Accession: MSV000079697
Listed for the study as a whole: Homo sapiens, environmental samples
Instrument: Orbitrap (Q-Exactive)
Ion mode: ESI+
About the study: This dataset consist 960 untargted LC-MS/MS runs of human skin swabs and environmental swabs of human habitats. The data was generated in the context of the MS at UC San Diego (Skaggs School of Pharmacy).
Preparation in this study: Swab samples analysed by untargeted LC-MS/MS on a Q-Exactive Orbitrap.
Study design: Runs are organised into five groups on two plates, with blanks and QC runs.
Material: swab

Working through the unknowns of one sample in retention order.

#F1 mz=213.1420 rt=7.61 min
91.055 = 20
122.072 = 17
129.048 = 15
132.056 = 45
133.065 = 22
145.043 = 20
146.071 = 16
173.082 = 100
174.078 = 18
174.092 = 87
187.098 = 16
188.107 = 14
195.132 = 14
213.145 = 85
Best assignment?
Losses from the precursor: H2O to 195.132.

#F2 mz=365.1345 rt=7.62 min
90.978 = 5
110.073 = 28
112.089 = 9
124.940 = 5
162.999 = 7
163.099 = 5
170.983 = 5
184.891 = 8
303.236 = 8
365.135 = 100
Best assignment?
Tentative composition C20H22NaO5+. A better scan would help confirm this.

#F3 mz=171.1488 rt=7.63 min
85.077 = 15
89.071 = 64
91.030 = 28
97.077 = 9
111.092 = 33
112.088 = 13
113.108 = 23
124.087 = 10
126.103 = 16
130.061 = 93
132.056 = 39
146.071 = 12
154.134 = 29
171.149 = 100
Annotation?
Tentative composition C9H19N2O+. A better scan would help confirm this.
